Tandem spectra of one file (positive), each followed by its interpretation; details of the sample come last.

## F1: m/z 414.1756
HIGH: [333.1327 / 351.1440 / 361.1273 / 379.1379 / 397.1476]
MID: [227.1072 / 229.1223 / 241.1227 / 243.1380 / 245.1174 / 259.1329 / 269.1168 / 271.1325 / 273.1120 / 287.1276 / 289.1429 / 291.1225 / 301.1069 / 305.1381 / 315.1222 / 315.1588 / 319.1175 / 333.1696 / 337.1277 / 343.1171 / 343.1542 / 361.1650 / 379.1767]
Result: Ion C19H28NO9+, likely [M+NH4]+ of C19H24O9; structure open. Retention time: 293 s.

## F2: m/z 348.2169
HIGH: [348.2172 [C20H30NO4+ precursor]]
MID: [229.1435 [C12H21O4+] / 316.1908 [C19H26NO3+]]
LOW: [93.0706 / 96.0813 / 107.0857 [C8H11+] / 121.1016 [C9H13+] / 124.1124 [C8H14N+] / 175.1116 / 179.1070 / 207.1019 / 221.1166 / 235.0957 / 249.1119 [C14H17O4+] / 253.1072 / 267.1224 / 277.1093 / 281.1011 / 284.1315 / 285.1333 / 295.1177 / 298.1801 / 302.1410 / 304.2265 / 313.1282 / 330.1351 / 330.1717 / 330.2072 [C20H28NO3+]]
Result: Ion C20H30NO4+, likely [M+H]+ of C20H29NO4; structure open. Estimated probability 0.84. Retention time: 294 s.

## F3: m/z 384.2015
HIGH: [303.1227 [C17H19O5+] / 321.1331 [C17H21O6+] / 349.1276 / 367.1383]
MID: [171.1169 [C13H15+] / 215.1069 / 217.1224 [C14H17O2+] / 229.1220 / 231.1379 [C15H19O2+] / 243.1014 / 243.1378 [C16H19O2+] / 257.1173 [C16H17O3+] / 257.1535 [C17H21O2+] / 259.1327 [C16H19O3+] / 261.1122 / 275.1277 [C16H19O4+] / 285.1121 [C17H17O4+] / 285.1484 [C18H21O3+] / 289.1071 [C16H17O5+] / 289.1435 [C17H21O4+] / 303.1588 [C18H23O4+] / 307.1175 [C16H19O6+] / 313.1432 [C19H21O4+] / 321.1695 [C18H25O5+] / 331.1170 / 331.1542 [C19H23O5+] / 349.1653 [C19H25O6+] / 367.1763 [C19H27O7+]]
Result: Ion C19H30NO7+, likely [M+NH4]+ of C19H26O7; structure open. Estimated probability 0.99. Retention time: 306 s.

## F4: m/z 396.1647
HIGH: [315.1226 [C18H19O5+] / 315.1591 / 333.1331 [C18H21O6+] / 343.1544 / 361.1277 / 361.1655 / 379.1380 / 379.1765]
MID: [227.1072 [C15H15O2+] / 229.1222 [C15H17O2+] / 231.1011 [C14H15O3+] / 241.1222 [C16H17O2+] / 243.1378 [C16H19O2+] / 255.1382 [C17H19O2+] / 269.1173 [C17H17O3+] / 269.1538 [C18H21O2+] / 271.1330 [C17H19O3+] / 273.1121 [C16H17O4+] / 287.1279 [C17H19O4+] / 297.1122 [C18H17O4+] / 297.1485 / 301.1070 [C17H17O5+] / 301.1433 [C18H21O4+] / 325.1433 / 333.1701 / 343.1169 / 378.1535 / 396.1651 [C19H26NO8+ precursor]]
Result: Ion C19H26NO8+, likely [M+NH4]+ of C19H22O8; structure open. Estimated probability 0.90. Retention time: 310 s.

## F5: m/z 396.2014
HIGH: [315.1227 [C18H19O5+] / 315.1595 [C19H23O4+] / 333.1334 [C18H21O6+] / 361.1279 / 361.1658 [C20H25O6+] / 379.1381 / 379.1767 [C20H27O7+]]
MID: [227.1065 / 229.1224 [C15H17O2+] / 241.1226 / 243.1377 [C16H19O2+] / 255.1013 / 255.1380 [C17H19O2+] / 269.1175 [C17H17O3+] / 269.1539 [C18H21O2+] / 271.1333 [C17H19O3+] / 273.1125 / 273.1485 [C17H21O3+] / 287.1279 [C17H19O4+] / 297.1125 [C18H17O4+] / 297.1487 [C19H21O3+] / 301.1436 [C18H21O4+] / 319.1180 [C17H19O6+] / 325.1437 [C20H21O4+] / 333.1706 [C19H25O5+] / 343.1172 / 343.1547 [C20H23O5+] / 378.1537]
Result: Ion C20H30NO7+, likely [M+NH4]+ of C20H26O7; structure open. Estimated probability 0.99. Retention time: 312 s.

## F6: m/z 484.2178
HIGH: [385.1653 [C22H25O6+] / 403.1809 / 431.1722 [C23H27O8+] / 449.1901]
MID: [109.0654 [C7H9O+] / 135.0804 [C9H11O+] / 203.1063 [C13H15O2+] / 253.1239 / 297.1491 / 311.1280 / 325.1437 [C20H21O4+] / 329.1391 / 339.1596 [C21H23O4+] / 343.1173 / 343.1548 [C20H23O5+] / 357.1323 / 357.1706 [C21H25O5+] / 367.1530 / 371.1490 [C21H23O6+] / 375.1411 / 385.1256 / 389.1631 / 403.1371 / 413.1582 / 421.1380 / 421.1877 [C22H29O8+] / 449.1371 / 467.2041]
Result: Best ion formula, uncertain: C23H34NO10+. A better scan would help confirm this. Estimated probability 0.77. Retention time: 321 s.

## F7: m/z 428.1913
HIGH: [347.1487 [C19H23O6+] / 375.1432 / 393.1540]
MID: [227.1071 [C15H15O2+] / 241.1227 / 259.1330 [C16H19O3+] / 269.1171 [C17H17O3+] / 273.1122 / 283.1327 [C18H19O3+] / 287.1275 [C17H19O4+] / 301.1432 [C18H21O4+] / 305.1382 [C17H21O5+] / 311.1275 [C19H19O4+] / 315.1223 / 319.1539 [C18H23O5+] / 329.1382 [C19H21O5+] / 329.1750 / 333.1332 [C18H21O6+] / 347.1116 / 347.1859 / 351.1436 [C18H23O7+] / 357.1328 / 357.1705 / 361.1278 / 365.1593 [C19H25O7+] / 375.1815 / 393.1152 / 411.1663 [C20H27O9+]]
Result: Ion C20H30NO9+, likely [M+NH4]+ of C20H26O9; structure open. Estimated probability 0.99. Retention time: 324 s.

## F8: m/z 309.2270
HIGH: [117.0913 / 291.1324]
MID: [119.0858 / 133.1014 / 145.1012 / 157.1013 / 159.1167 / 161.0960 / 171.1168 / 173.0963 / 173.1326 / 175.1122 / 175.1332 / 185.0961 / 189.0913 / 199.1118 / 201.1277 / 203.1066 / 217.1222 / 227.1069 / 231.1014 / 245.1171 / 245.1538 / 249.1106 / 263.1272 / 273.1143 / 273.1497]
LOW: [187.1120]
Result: Ion C15H33O6+, likely [M+H]+ of C15H32O6; structure open. Some main peaks are unassigned, so the spectrum may be mixed. Retention time: 326 s.

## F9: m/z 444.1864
HIGH: [363.1437 [C19H23O7+] / 381.1545 [C19H25O8+] / 391.1379 / 391.1764 / 409.1489]
MID: [229.1225 [C15H17O2+] / 243.1018 [C15H15O3+] / 257.1169 / 285.1129 [C17H17O4+] / 299.1283 [C18H19O4+] / 303.1231 [C17H19O5+] / 317.1385 [C18H21O5+] / 321.1337 [C17H21O6+] / 331.1175 [C18H19O6+] / 331.1542 [C19H23O5+] / 335.1497 [C18H23O6+] / 345.1332 [C19H21O6+] / 345.1703 / 349.1276 / 349.1660 [C19H25O6+] / 363.1813 / 367.1358 / 373.1269 / 373.1655 / 377.1199 / 395.1308 / 409.1899 / 427.1565]
Result: Ion C20H30NO10+, likely [M+NH4]+ of C20H26O10; structure open. Estimated probability 0.95. Retention time: 329 s.

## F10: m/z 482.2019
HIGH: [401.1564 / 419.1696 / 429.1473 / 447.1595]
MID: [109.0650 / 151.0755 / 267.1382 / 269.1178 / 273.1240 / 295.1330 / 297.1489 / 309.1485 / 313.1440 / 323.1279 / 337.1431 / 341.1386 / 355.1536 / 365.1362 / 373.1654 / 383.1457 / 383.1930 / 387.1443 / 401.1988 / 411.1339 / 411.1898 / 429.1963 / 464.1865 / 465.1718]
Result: The ion is C23H32NO10+. Retention time: 335 s.

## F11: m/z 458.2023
HIGH: [377.1597 [C20H25O7+] / 405.1506 / 423.1642]
MID: [109.0652 [C7H9O+] / 119.0859 [C9H11+] / 177.0911 [C11H13O2+] / 205.0858 [C12H13O3+] / 229.1228 [C15H17O2+] / 271.1335 / 299.1283 [C18H19O4+] / 313.1437 [C19H21O4+] / 317.1387 [C18H21O5+] / 327.1227 [C19H19O5+] / 331.1538 [C19H23O5+] / 335.1491 [C18H23O6+] / 341.1380 / 345.1335 [C19H21O6+] / 359.1488 [C20H23O6+] / 359.1859 / 363.1438 [C19H23O7+] / 373.1288 [C20H21O7+] / 381.1545 [C19H25O8+] / 387.1386 / 387.1815 / 391.1379 / 395.1720 [C20H27O8+] / 405.1929 / 441.1782]
Result: Ion C21H32NO10+, likely [M+NH4]+ of C21H28O10; structure open. Estimated probability 0.97. Retention time: 340 s.

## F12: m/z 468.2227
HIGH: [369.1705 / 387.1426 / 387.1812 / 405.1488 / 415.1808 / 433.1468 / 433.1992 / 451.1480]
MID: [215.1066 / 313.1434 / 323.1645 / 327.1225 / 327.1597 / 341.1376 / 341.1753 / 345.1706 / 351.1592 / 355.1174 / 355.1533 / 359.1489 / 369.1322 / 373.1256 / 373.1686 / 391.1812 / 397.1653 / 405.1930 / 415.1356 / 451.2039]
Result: The ion is C23H34NO9+. A better scan would help confirm this. Retention time: 340 s.

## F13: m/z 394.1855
HIGH: [315.1593 [C19H23O4+] / 343.1545 / 361.1275 / 361.1650 / 379.1376 / 379.1762]
MID: [171.1170 [C13H15+] / 211.1122 [C15H15O+] / 215.1067 [C14H15O2+] / 227.1071 [C15H15O2+] / 229.1221 [C15H17O2+] / 241.1227 [C16H17O2+] / 255.1382 [C17H19O2+] / 269.1178 [C17H17O3+] / 269.1539 [C18H21O2+] / 271.1335 [C17H19O3+] / 273.1125 [C16H17O4+] / 273.1488 [C17H21O3+] / 287.1279 [C17H19O4+] / 287.1643 [C18H23O3+] / 297.1488 [C19H21O3+] / 301.1435 [C18H21O4+] / 315.1228 [C18H19O5+] / 319.1543 [C18H23O5+] / 325.1438 / 333.1331 [C18H21O6+] / 333.1700 [C19H25O5+] / 343.1170]
Result: Best ion formula, uncertain: C20H28NO7+. Estimated probability 0.80. Retention time: 345 s.

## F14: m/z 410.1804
HIGH: [329.1385 [C19H21O5+] / 347.1490 [C19H23O6+] / 375.1434 / 393.1543 [C20H25O8+]]
MID: [171.1167 [C13H15+] / 215.1073 [C14H15O2+] / 241.1222 [C16H17O2+] / 255.1375 / 257.1537 [C17H21O2+] / 269.1180 [C17H17O3+] / 283.1332 [C18H19O3+] / 285.1488 [C18H21O3+] / 287.1282 [C17H19O4+] / 297.1129 [C18H17O4+] / 301.1435 [C18H21O4+] / 311.1279 [C19H19O4+] / 311.1647 / 313.1435 [C19H21O4+] / 315.1231 [C18H19O5+] / 329.1754 / 333.1335 [C18H21O6+] / 339.1579 / 347.1862 / 357.1329 / 357.1707 / 375.1820 / 393.1929 / 410.1772 [C20H28NO8+ precursor]]
Result: Ion C20H28NO8+, likely [M+NH4]+ of C20H24O8; structure open. Estimated probability 0.95. Retention time: 346 s.

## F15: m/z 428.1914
HIGH: [347.1487 [C19H23O6+] / 365.1594 [C19H25O7+] / 375.1428 / 393.1538 / 411.1633]
MID: [227.1070 [C15H15O2+] / 241.1229 / 243.1375 / 245.1168 [C15H17O3+] / 259.1326 [C16H19O3+] / 269.1184 [C17H17O3+] / 273.1137 / 283.1328 [C18H19O3+] / 287.1276 [C17H19O4+] / 301.1433 [C18H21O4+] / 305.1383 [C17H21O5+] / 315.1225 [C18H19O5+] / 319.1541 [C18H23O5+] / 329.1380 / 329.1752 / 333.1331 [C18H21O6+] / 347.1858 / 351.1433 / 357.1324 / 357.1703 / 375.1812 / 379.1379 / 393.1927]
Result: Ion C20H30NO9+, likely [M+NH4]+ of C20H26O9; structure open. Estimated probability 0.96. Retention time: 355 s.

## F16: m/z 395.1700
HIGH: [271.1334 [C17H19O3+] / 285.1489 [C18H21O3+] / 313.1438 [C19H21O4+] / 317.1391 [C18H21O5+] / 331.1537 / 359.1491 [C20H23O6+] / 360.1514 / 377.1605 [C20H25O7+] / 395.1716 [C20H27O8+ precursor]]
MID: [109.0652 [C7H9O+] / 157.1015 [C12H13+] / 171.1169 [C13H15+] / 173.0964 [C12H13O+] / 203.1069 [C13H15O2+] / 215.1069 [C14H15O2+] / 225.1278 [C16H17O+] / 229.1223 [C15H17O2+] / 243.1382 [C16H19O2+] / 257.1170 [C16H17O3+] / 267.1383 [C18H19O2+] / 289.1442 [C17H21O4+] / 299.1285 [C18H19O4+] / 303.1598 [C18H23O4+] / 335.1503 [C18H23O6+] / 341.1388 [C20H21O5+] / 349.1646 [C19H25O6+] / 378.1528 / 378.1957]
Result: Ion C20H27O8+, likely [M+H]+ of C20H26O8; structure open. Estimated probability 0.87. Retention time: 360 s.

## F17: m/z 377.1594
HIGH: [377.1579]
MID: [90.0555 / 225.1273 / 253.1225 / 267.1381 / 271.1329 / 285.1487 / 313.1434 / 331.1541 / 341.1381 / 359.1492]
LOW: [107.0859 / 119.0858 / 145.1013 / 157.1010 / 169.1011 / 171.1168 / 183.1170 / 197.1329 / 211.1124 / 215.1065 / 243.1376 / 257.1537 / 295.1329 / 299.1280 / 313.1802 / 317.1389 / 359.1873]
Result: Neutral losses: H2O to 359.1492, 2 H2O to 341.1381, CH2O2 to 331.1541, CH2O2 + H2O to 313.1434. Low-mass fragments fit 171.1168 C13H15+, 169.1011 C13H13+, 157.1010 C12H13+, 145.1013 C11H13+, 119.0858 C9H11+, 107.0859 C8H11+, 90.0555 C3H8NO2+. Retention time: 361 s.

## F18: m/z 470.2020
HIGH: [389.1595 [C21H25O7+] / 417.1529 / 417.2014 [C19H31NO9+•] / 435.1568]
MID: [109.0651 [C7H9O+] / 123.0805 [C8H11O+] / 135.0806 [C9H11O+] / 229.1230 [C15H17O2+] / 283.1331 / 297.1488 [C19H21O3+] / 301.1442 [C18H21O4+] / 325.1436 [C20H21O4+] / 329.1385 [C19H21O5+] / 329.1758 [C20H25O4+] / 343.1547 [C20H23O5+] / 357.1331 [C20H21O6+] / 357.1707 [C21H25O5+] / 361.1656 [C20H25O6+] / 371.1486 [C21H23O6+] / 371.1865 / 375.1413 / 375.1838 / 389.1979 / 399.1339 / 399.1854 / 407.1668 / 435.2086 / 453.1684]
Result: The ion is C22H32NO10+. Estimated probability 1.00. Retention time: 364 s.

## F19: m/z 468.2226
HIGH: [369.1706 [C22H25O5+] / 387.1815 [C22H27O6+] / 415.1769 [C23H27O7+] / 433.1930]
MID: [107.0859 [C8H11+] / 123.0804 [C8H11O+] / 157.1018 [C12H13+] / 203.1063 [C13H15O2+] / 241.1229 [C16H17O2+] / 255.1386 [C17H19O2+] / 283.1334 / 295.1334 / 327.1595 [C20H23O4+] / 341.1384 [C20H21O5+] / 341.1759 [C21H25O4+] / 351.1598 [C22H23O4+] / 355.1549 [C21H23O5+] / 359.1485 / 373.1267 / 373.1661 [C21H25O6+] / 387.1425 / 391.1779 / 397.1626 / 405.1447 / 405.1996 [C18H31NO9+•] / 433.1438 / 451.1540 / 451.2074]
Result: The ion is C23H34NO9+. Estimated probability 0.99. Retention time: 365 s.

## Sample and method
Source given for the study: environmental samples
MS platform: Q Exactive
Preparation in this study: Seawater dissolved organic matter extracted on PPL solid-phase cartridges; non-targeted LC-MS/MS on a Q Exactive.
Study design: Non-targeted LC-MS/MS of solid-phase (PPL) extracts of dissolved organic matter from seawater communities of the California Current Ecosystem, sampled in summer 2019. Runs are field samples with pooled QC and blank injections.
Extract: PPL solid-phase extraction
Setting: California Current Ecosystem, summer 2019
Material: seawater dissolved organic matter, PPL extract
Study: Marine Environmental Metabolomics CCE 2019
